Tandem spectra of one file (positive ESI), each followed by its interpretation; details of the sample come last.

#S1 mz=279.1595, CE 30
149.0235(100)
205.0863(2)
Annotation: Tentatively Dibutyl phthalate, CCCCOC(=O)c1ccccc1C(=O)OCCCC or a related isomer (C16H22O4, [M+H]+). Estimated probability 0.61. Observed at 637 s.
Candidates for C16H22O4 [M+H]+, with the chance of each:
Dibutyl phthalate, CCCCOC(=O)c1ccccc1C(=O)OCCCC (0.48)
Diisobutyl phthalate, CC(C)COC(=O)c1ccccc1C(=O)OCC(C)C (0.07)
Octyl hydrogen phthalate, CCCCCCCCOC(=O)c1ccccc1C(=O)O (0.05)
MEHP, CCCCC(CC)COC(=O)c1ccccc1C(=O)O (0.04)
not listed (0.36)
Assigned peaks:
149.0235: C8H5O3+ (loss of C8H18O)

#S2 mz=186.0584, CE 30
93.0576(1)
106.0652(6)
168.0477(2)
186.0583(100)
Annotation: Best ion formula, uncertain: C8H12NO2S+. The call may need more than this one scan. Estimated probability 0.82. Observed at 637 s.
Assigned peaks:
186.0583: precursor
168.0477: C8H10NOS+ (loss of H2O)
106.0652: C7H8N+ (loss of CH4O2S)
93.0576: C6H7N+•

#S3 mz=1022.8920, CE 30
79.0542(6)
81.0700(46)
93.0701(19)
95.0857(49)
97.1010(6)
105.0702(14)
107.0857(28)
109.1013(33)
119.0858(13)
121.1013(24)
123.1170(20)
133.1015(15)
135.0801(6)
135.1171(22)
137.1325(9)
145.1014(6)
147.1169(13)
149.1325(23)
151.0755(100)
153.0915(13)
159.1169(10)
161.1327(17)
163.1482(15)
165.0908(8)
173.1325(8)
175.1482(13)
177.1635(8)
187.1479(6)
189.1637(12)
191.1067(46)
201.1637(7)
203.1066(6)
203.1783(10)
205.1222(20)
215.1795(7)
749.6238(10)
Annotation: By mass alone: 173.1325 C13H17+, 163.1482 C12H19+, 161.1327 C12H17+, 159.1169 C12H15+, 153.0915 C9H13O2+, 151.0755 C9H11O2+, 149.1325 C11H17+, 147.1169 C11H15+, 145.1014 C11H13+, 137.1325 C10H17+, 135.1171 C10H15+, 135.0801 C9H11O+, 133.1015 C10H13+, 123.1170 C9H15+, 121.1013 C9H13+, 119.0858 C9H11+, 109.1013 C8H13+, 107.0857 C8H11+, 105.0702 C8H9+, 97.1010 C7H13+, 95.0857 C7H11+, 93.0701 C7H9+, 81.0700 C6H9+, 79.0542 C6H7+. No confident formula. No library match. Observed at 638 s.

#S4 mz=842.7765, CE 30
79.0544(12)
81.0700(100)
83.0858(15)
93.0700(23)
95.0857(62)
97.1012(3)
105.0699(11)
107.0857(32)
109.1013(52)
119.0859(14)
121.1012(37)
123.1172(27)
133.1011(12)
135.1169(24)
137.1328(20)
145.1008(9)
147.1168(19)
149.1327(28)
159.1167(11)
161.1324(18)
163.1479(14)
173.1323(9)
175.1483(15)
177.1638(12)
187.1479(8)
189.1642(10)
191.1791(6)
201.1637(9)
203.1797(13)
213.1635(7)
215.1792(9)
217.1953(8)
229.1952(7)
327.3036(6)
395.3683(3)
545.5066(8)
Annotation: Best ion formula, uncertain: C58H100NO2+. Estimated probability 0.58. Observed at 638 s.
Assigned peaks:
229.1952: C17H25+
217.1953: C16H25+
215.1792: C16H23+
213.1635: C16H21+
203.1797: C15H23+
201.1637: C15H21+
191.1791: C14H23+
189.1642: C14H21+
187.1479: C14H19+
177.1638: C13H21+
175.1483: C13H19+
173.1323: C13H17+
163.1479: C12H19+
161.1324: C12H17+
159.1167: C12H15+
149.1327: C11H17+
147.1168: C11H15+
145.1008: C11H13+
137.1328: C10H17+
135.1169: C10H15+
133.1011: C10H13+
123.1172: C9H15+
121.1012: C9H13+
119.0859: C9H11+
109.1013: C8H13+
107.0857: C8H11+
105.0699: C8H9+
95.0857: C7H11+
93.0700: C7H9+
83.0858: C6H11+
81.0700: C6H9+
79.0544: C6H7+

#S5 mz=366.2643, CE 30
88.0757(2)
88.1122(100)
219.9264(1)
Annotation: Best ion formula, uncertain: C21H36NO4+. Estimated probability 0.80. Observed at 639 s.
Assigned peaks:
88.1122: C5H14N+

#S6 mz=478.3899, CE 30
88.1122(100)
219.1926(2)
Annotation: Composition C29H52NO4+; not identified further. This scan alone may not settle the call. Estimated probability 0.91. Observed at 639 s.
Assigned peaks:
88.1122: C5H14N+

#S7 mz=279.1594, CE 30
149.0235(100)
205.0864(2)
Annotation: Tentatively Dibutyl phthalate, CCCCOC(=O)c1ccccc1C(=O)OCCCC or a related isomer (C16H22O4, [M+H]+). Estimated probability 0.61. Observed at 639 s.
Candidates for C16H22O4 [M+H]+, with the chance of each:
Dibutyl phthalate, CCCCOC(=O)c1ccccc1C(=O)OCCCC (0.47)
Diisobutyl phthalate, CC(C)COC(=O)c1ccccc1C(=O)OCC(C)C (0.07)
Octyl hydrogen phthalate, CCCCCCCCOC(=O)c1ccccc1C(=O)O (0.05)
MEHP, CCCCC(CC)COC(=O)c1ccccc1C(=O)O (0.04)
not listed (0.37)
Assigned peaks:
149.0235: C8H5O3+ (loss of C8H18O)

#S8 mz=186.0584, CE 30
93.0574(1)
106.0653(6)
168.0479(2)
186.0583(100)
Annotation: Best ion formula, uncertain: C8H12NO2S+. The call may need more than this one scan. Estimated probability 0.76. Observed at 640 s.
Assigned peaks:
186.0583: precursor
168.0479: C8H10NOS+ (loss of H2O)
106.0653: C7H8N+ (loss of CH4O2S)
93.0574: C6H7N+•

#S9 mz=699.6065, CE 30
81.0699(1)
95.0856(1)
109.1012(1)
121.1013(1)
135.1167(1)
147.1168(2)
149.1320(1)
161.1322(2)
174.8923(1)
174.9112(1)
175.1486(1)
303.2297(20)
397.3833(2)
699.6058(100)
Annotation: Likely SE 29:1/18:2, CCCCCC=CCC=CCCCCCCCC(=O)OC1CCC2(C)C(=CCC3C2CCC2(C)C(C(C)CCC(CC)C(C)C)CCC32)C1 or a close isomer (C47H80O2, [M+Na]+). Estimated probability 0.80. Observed at 641 s.
Candidates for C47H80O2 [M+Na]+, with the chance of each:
SE 29:1/18:2, CCCCCC=CCC=CCCCCCCCC(=O)OC1CCC2(C)C(=CCC3C2CCC2(C)C(C(C)CCC(CC)C(C)C)CCC32)C1 (0.80)
not listed (0.20)
Assigned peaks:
699.6058: precursor
397.3833: C29H49+
303.2297: C18H32NaO2+
161.1322: C12H17+
149.1320: C11H17+
147.1168: C11H15+
135.1167: C10H15+
109.1012: C8H13+
95.0856: C7H11+

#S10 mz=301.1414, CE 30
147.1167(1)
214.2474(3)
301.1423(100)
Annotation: Composition C16H22NaO4+; not identified further. Another ion of the same compound would help confirm this. Observed at 641 s.

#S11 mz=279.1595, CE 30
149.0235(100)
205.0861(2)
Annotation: Tentatively Dibutyl phthalate, CCCCOC(=O)c1ccccc1C(=O)OCCCC or a related isomer (C16H22O4, [M+H]+). Likely class: Benzene and substituted derivatives. Estimated probability 0.64. Observed at 642 s.
Candidates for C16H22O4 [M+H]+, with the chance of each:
Dibutyl phthalate, CCCCOC(=O)c1ccccc1C(=O)OCCCC (0.48)
Diisobutyl phthalate, CC(C)COC(=O)c1ccccc1C(=O)OCC(C)C (0.07)
Octyl hydrogen phthalate, CCCCCCCCOC(=O)c1ccccc1C(=O)O (0.05)
MEHP, CCCCC(CC)COC(=O)c1ccccc1C(=O)O (0.04)
not listed (0.36)
Assigned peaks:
149.0235: C8H5O3+ (loss of C8H18O)

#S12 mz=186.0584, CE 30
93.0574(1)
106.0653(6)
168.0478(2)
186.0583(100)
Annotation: Best ion formula, uncertain: C8H12NO2S+. The call may need more than this one scan. Estimated probability 0.81. Observed at 642 s.
Assigned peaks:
186.0583: precursor
168.0478: C8H10NOS+ (loss of H2O)
106.0653: C7H8N+ (loss of CH4O2S)
93.0574: C6H7N+•

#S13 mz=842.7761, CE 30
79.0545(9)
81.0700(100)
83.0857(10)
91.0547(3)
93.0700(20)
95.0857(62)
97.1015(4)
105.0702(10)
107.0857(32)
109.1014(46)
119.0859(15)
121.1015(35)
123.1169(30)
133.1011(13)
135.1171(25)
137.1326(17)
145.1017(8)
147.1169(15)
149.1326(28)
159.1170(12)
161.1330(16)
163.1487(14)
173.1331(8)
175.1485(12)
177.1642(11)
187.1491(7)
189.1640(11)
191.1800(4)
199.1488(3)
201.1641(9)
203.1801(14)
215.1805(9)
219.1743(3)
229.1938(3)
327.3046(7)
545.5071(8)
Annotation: Best ion formula, uncertain: C58H100NO2+. Estimated probability 0.58. Observed at 643 s.
Assigned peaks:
545.5071: C40H65+
327.3046: C24H39+
215.1805: C16H23+
203.1801: C15H23+
201.1641: C15H21+
191.1800: C14H23+
189.1640: C14H21+
187.1491: C14H19+
177.1642: C13H21+
175.1485: C13H19+
173.1331: C13H17+
163.1487: C12H19+
161.1330: C12H17+
159.1170: C12H15+
149.1326: C11H17+
147.1169: C11H15+
145.1017: C11H13+
137.1326: C10H17+
135.1171: C10H15+
133.1011: C10H13+
123.1169: C9H15+
121.1015: C9H13+
119.0859: C9H11+
109.1014: C8H13+
107.0857: C8H11+
105.0702: C8H9+
97.1015: C7H13+
95.0857: C7H11+
93.0700: C7H9+
83.0857: C6H11+
81.0700: C6H9+
79.0545: C6H7+

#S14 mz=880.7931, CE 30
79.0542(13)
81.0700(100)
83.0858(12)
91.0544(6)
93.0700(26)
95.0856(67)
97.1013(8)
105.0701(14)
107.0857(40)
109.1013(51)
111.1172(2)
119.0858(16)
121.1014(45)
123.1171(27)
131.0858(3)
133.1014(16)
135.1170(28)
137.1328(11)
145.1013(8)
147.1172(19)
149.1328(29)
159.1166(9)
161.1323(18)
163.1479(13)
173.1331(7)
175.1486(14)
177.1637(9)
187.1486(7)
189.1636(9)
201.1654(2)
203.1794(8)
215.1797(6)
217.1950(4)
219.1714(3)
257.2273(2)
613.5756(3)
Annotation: By mass alone: 173.1331 C13H17+, 163.1479 C12H19+, 161.1323 C12H17+, 159.1166 C12H15+, 149.1328 C11H17+, 147.1172 C11H15+, 145.1013 C11H13+, 137.1328 C10H17+, 135.1170 C10H15+, 133.1014 C10H13+, 123.1171 C9H15+, 121.1014 C9H13+, 119.0858 C9H11+, 109.1013 C8H13+, 107.0857 C8H11+, 105.0701 C8H9+, 97.1013 C7H13+, 95.0856 C7H11+, 93.0700 C7H9+, 91.0544 C7H7+, 83.0858 C6H11+, 81.0700 C6H9+, 79.0542 C6H7+. No confident formula. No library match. Observed at 644 s.

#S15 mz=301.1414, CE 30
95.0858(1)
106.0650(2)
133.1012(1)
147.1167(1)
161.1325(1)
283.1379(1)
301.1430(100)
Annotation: Best ion formula, uncertain: C16H22NaO4+. This scan alone may not settle the call. Estimated probability 0.90. Observed at 644 s.
Candidates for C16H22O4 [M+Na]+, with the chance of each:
Dibutyl phthalate, CCCCOC(=O)c1ccccc1C(=O)OCCCC (0.33)
ditert-butyl benzene-1,4-dicarboxylate, CC(C)(C)OC(=O)c1ccc(C(=O)OC(C)(C)C)cc1 (0.03)
not listed (0.64)
Assigned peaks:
301.1430: precursor
161.1325: C12H17+ (loss of C4H5NaO4)
147.1167: C11H15+ (loss of C5H7NaO4)
133.1012: C10H13+ (loss of C6H9NaO4)
95.0858: C7H11+

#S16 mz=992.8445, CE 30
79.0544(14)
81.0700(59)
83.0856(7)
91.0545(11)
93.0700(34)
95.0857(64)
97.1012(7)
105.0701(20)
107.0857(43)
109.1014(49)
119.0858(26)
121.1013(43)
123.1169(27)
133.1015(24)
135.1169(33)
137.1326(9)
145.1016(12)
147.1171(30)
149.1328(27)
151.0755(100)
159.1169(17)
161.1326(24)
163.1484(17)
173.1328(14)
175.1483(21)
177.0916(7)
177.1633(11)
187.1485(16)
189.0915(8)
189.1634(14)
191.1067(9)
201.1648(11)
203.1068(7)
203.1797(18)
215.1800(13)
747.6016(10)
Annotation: By mass alone: 173.1328 C13H17+, 163.1484 C12H19+, 161.1326 C12H17+, 159.1169 C12H15+, 149.1328 C11H17+, 147.1171 C11H15+, 145.1016 C11H13+, 137.1326 C10H17+, 135.1169 C10H15+, 133.1015 C10H13+, 123.1169 C9H15+, 121.1013 C9H13+, 119.0858 C9H11+, 109.1014 C8H13+, 107.0857 C8H11+, 105.0701 C8H9+, 97.1012 C7H13+, 95.0857 C7H11+, 93.0700 C7H9+, 91.0545 C7H7+, 83.0856 C6H11+, 81.0700 C6H9+, 79.0544 C6H7+. No confident formula. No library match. Observed at 644 s.

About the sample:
Organism or sample type: Arabidopsis thaliana
Mass spectrometer: Thermo Q Exactive HF hybrid Orbitrap
Method: lipidomics, CSH C18, positive mode
Material: plant tissue
Title: Arabidopsis Nit1 knockout metabolomics
